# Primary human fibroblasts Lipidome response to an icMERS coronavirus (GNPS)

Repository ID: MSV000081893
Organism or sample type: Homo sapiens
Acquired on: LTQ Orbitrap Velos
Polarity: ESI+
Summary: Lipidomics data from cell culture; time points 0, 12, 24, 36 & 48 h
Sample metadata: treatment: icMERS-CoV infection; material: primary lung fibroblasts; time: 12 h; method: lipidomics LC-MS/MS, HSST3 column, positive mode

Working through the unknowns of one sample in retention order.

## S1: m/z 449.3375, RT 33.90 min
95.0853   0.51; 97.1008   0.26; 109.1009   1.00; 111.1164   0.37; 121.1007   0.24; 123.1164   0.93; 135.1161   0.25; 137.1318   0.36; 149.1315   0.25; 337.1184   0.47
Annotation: Small ions: 137.1318 C10H17+, 135.1161 C10H15+, 123.1164 C9H15+, 121.1007 C9H13+, 111.1164 C8H15+, 109.1009 C8H13+, 97.1008 C7H13+, 95.0853 C7H11+. Ranked ion formulas (unconfirmed): C26H45N2O4+, score 0.34.

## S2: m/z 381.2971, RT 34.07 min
97.1009   0.03 (C7H13+); 109.1010   0.08 (C8H13+); 111.1165   0.03 (C8H15+); 113.0593   0.03 (C6H9O2+); 123.1164   0.07 (C9H15+); 137.1319   0.05 (C10H17+); 149.1321   0.03 (C11H17+); 151.1474   0.03 (C11H19+); 363.3245   0.04; 381.2961   1.00 (precursor)
Annotation: Best ion formula, uncertain: C21H42NaO4+. (p = 0.78)

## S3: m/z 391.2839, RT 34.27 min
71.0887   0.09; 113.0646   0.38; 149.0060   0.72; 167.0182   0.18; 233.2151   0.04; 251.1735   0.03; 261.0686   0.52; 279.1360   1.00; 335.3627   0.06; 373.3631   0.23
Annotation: Best ion formula, uncertain: C24H39O4+. Much of the strong signal is not assigned to this ion.

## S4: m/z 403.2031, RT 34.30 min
118.1223   0.03; 197.0356   0.23 (C9H10O3P+); 291.0772   0.91 (C15H16O4P+); 347.1399   1.00 (C19H24O4P+); 403.2024   0.38 (precursor)
Annotation: Best ion formula, uncertain: C23H32O4P+. (p = 0.60).
Possible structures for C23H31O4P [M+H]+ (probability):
Cc1cc2c(c(C(C)(C)C)c1)OP(=O)(O)Oc1c(cc(C)cc1C(C)(C)C)C2: 16%
none of these: 84%

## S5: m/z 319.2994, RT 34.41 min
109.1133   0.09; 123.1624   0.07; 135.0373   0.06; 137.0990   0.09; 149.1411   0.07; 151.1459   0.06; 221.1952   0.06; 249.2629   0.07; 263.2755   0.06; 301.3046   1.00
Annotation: The ion is C22H39O+. A better scan would help confirm this. Much of the strong signal is not assigned to this ion.

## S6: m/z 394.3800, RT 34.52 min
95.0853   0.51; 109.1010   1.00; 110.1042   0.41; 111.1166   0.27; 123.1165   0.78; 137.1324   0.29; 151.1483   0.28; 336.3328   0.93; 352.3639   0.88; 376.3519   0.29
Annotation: Small ions: 151.1483 C11H19+, 137.1324 C10H17+, 123.1165 C9H15+, 111.1166 C8H15+, 109.1010 C8H13+, 95.0853 C7H11+.

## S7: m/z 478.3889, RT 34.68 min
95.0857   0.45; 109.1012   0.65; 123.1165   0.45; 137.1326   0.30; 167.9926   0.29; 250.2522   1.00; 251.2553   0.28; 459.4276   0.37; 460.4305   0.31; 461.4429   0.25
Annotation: Best ion formula, uncertain: C29H52NO4+.

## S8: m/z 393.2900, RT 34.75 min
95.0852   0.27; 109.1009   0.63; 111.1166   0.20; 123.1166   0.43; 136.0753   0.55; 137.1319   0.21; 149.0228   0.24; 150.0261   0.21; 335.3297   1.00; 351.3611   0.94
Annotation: Small ions: 137.1319 C10H17+, 123.1166 C9H15+, 111.1166 C8H15+, 109.1009 C8H13+, 95.0852 C7H11+.

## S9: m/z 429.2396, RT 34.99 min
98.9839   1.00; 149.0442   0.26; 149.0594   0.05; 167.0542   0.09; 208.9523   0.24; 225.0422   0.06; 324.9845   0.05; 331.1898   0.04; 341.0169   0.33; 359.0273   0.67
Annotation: Reads as siloxane background ion. (p = 0.95)

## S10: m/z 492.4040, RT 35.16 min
95.0854   0.19 (C7H11+); 97.0647   0.13 (C6H9O+); 109.1012   0.23 (C8H13+); 123.1157   0.26 (C9H15+); 126.0214   0.50; 171.1369   0.16 (C10H19O2+); 227.1994   1.00 (C14H27O2+); 237.1127   0.14 (C13H17O4+); 328.1896   0.13; 377.1116   0.13
Annotation: Best ion formula, uncertain: C30H54NO4+. (p = 0.70)

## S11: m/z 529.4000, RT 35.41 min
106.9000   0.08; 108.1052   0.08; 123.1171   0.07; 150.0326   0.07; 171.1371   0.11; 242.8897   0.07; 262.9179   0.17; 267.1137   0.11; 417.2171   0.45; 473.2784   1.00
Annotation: The ion is C32H53N2O4+. Another ion of the same compound would help confirm this.

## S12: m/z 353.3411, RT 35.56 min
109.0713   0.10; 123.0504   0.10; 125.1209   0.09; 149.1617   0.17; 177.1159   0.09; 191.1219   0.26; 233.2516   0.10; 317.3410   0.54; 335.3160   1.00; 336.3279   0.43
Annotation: The ion is C23H45O2+. A better scan would help confirm this. Much of the strong signal is not assigned to this ion.

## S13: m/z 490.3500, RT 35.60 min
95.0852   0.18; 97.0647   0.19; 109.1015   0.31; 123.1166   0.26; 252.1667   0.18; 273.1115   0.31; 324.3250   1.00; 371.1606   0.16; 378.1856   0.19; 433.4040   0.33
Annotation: Small ions: 123.1166 C9H15+, 109.1015 C8H13+, 95.0852 C7H11+.

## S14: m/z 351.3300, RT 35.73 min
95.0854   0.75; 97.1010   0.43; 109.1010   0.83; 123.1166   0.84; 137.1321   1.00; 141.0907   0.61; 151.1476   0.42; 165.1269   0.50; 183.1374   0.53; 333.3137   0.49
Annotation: Small ions: 151.1476 C11H19+, 137.1321 C10H17+, 123.1166 C9H15+, 109.1010 C8H13+, 97.1010 C7H13+, 95.0854 C7H11+.

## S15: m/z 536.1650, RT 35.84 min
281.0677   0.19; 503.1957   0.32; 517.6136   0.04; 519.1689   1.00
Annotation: Reads as siloxane background ion. A better scan would help confirm this. (p = 0.93)

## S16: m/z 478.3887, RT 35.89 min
95.0857   0.20 (C7H11+); 97.1009   0.18 (C7H13+); 109.1011   0.20 (C8H13+); 123.1169   0.21 (C9H15+); 179.1048   0.22; 250.2507   0.27 (C17H32N+); 300.3254   1.00 (C19H42NO+); 323.3498   0.28; 324.3515   0.17; 365.2838   0.22 (C26H37O+)
Annotation: Best ion formula, uncertain: C29H52NO4+. (p = 0.62)

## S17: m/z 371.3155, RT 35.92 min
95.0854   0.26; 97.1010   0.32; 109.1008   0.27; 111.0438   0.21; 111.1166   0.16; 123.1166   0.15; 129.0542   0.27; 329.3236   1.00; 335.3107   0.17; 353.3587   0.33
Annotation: Best ion formula, uncertain: C22H43O4+. A better scan would help confirm this.

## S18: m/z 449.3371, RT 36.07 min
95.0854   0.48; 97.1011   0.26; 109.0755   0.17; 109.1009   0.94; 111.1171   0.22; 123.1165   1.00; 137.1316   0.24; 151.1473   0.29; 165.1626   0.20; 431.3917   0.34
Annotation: Ranked ion formulas (unconfirmed): C26H45N2O4+, score 0.53. The first would be C26H44N2O4 as [M+H]+. If C26H45N2O4+: peaks explained: 165.1626 C12H21+, 151.1473 C11H19+, 137.1316 C10H17+, 123.1165 C9H15+, 111.1171 C8H15+, 109.1009 C8H13+, 109.0755 C6H9N2+, 97.1011 C7H13+, 95.0854 C7H11+.

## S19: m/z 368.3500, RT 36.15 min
109.1010   0.01; 282.3147   0.13 (C19H40N+); 298.3095   0.29 (C19H40NO+); 310.3095   0.09 (C20H40NO+); 322.3457   0.01 (C22H44N+); 323.3302   0.03 (C22H43O+); 326.3400   0.02 (C21H44NO+); 340.3562   0.05 (C22H46NO+); 350.3402   0.08 (C23H44NO+); 368.3514   1.00 (precursor)
Annotation: Best ion formula, uncertain: C23H46NO2+. A better scan would help confirm this. (p = 0.85)

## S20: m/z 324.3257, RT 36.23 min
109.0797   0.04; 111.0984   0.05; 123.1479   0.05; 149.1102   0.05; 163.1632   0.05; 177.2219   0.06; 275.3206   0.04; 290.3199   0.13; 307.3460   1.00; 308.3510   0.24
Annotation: The ion is C21H42NO+. A better scan would help confirm this. Much of the strong signal is not assigned to this ion.

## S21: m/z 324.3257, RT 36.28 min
95.0854   0.04 (C7H11+); 97.1010   0.07 (C7H13+); 109.1009   0.04 (C8H13+); 111.1165   0.05 (C8H15+); 114.0911   0.04 (C6H12NO+); 135.1163   0.04 (C10H15+); 282.3147   0.05 (C19H40N+); 289.2881   0.11 (C21H37+); 307.2986   0.11 (C21H39O+); 324.3251   1.00 (precursor)
Annotation: Likely the lipid FA 21:1 amide (C21H41NO, [M+H]+). (p = 0.79)

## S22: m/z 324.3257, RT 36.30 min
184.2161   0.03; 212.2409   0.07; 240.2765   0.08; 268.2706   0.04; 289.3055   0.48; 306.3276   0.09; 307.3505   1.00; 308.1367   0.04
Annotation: The ion is C21H42NO+. A better scan would help confirm this. Much of the strong signal is not assigned to this ion.

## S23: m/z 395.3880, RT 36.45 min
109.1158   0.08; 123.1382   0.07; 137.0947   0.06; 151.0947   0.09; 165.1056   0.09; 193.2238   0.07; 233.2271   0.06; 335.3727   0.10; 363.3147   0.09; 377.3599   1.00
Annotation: The ion is C26H51O2+. A better scan would help confirm this. Much of the strong signal is not assigned to this ion.

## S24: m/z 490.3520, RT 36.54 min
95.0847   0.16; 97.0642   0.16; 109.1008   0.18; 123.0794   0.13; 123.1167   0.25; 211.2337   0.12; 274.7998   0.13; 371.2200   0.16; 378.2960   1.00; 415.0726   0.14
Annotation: Small ions: 123.1167 C9H15+, 109.1008 C8H13+, 95.0847 C7H11+.

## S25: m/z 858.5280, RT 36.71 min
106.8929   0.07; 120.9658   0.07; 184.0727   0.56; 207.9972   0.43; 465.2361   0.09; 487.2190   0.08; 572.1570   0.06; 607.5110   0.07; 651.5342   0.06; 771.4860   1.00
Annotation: Best ion formula, uncertain: C46H78NNaO10P+.

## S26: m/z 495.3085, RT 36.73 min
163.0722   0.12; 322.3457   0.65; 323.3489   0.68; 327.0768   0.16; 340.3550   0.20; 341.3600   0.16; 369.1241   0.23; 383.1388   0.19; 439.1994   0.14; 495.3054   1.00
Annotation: No confident match or formula.

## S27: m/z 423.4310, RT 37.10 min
98.0963   0.08 (C6H12N+); 99.0915   0.93 (C5H11N2+); 123.1165   0.22 (C9H15+); 140.1430   0.75 (C9H18N+); 155.1537   0.14 (C9H19N2+); 350.3407   0.06 (C23H44NO+); 377.3766   0.07 (C26H49O+); 381.2664   0.07; 405.3720   0.09; 423.4293   1.00 (precursor)
Annotation: Likely formula C27H54N2O ([M+H]+, ion C27H55N2O+). (p = 0.82).
Possible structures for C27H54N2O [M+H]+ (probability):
N-(2,2,6,6-tetramethylpiperidin-4-yl)octadecanamide, CCCCCCCCCCCCCCCCCC(=O)NC1CC(C)(C)NC(C)(C)C1: 38%
none of these: 62%

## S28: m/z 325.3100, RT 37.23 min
95.0858   0.39 (C7H11+); 97.1011   0.27 (C7H13+); 109.1009   0.44 (C8H13+); 111.1167   0.17 (C8H15+); 123.1166   0.30 (C9H15+); 135.0802   0.57; 257.2466   1.00 (C16H33O2+); 282.3145   0.61; 283.3186   0.33; 307.2986   0.33 (C21H39O+)
Annotation: Likely formula C21H40O2 ([M+H]+, ion C21H41O2+). (p = 0.71)

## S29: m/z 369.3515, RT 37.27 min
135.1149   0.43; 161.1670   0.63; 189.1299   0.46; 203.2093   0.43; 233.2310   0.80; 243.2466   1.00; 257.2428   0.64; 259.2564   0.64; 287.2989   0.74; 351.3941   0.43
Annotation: The ion is C27H45+. A better scan would help confirm this. Much of the strong signal is not assigned to this ion.

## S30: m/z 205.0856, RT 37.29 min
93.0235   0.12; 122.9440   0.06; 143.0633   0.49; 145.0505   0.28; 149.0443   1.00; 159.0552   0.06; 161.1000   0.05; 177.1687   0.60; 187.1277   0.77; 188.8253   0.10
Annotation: The ion is C12H13O3+. A better scan would help confirm this. Much of the strong signal is not assigned to this ion.

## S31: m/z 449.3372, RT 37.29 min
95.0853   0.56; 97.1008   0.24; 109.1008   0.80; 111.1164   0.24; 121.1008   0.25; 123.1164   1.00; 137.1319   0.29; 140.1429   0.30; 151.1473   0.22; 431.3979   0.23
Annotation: Ranked ion formulas (unconfirmed): C26H45N2O4+, score 0.62. The first would be C26H44N2O4 as [M+H]+. If C26H45N2O4+: fragments: 151.1473 C11H19+, 140.1429 C9H18N+, 137.1319 C10H17+, 123.1164 C9H15+, 121.1008 C9H13+, 111.1164 C8H15+, 109.1008 C8H13+, 97.1008 C7H13+, 95.0853 C7H11+.

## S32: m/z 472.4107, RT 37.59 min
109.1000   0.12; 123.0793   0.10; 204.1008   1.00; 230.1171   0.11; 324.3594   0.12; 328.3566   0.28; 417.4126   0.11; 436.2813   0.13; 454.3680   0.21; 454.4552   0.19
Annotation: Ranked ion formulas (unconfirmed): C31H54NO2+, score 0.25.

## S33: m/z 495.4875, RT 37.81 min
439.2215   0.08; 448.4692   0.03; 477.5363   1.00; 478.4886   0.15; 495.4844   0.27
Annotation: The ion is C31H63N2O2+. A better scan would help confirm this. Much of the strong signal is not assigned to this ion.

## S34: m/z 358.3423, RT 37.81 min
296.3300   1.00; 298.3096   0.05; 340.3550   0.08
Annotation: Ranked ion formulas (unconfirmed): C20H44N3O2+, score 0.30.
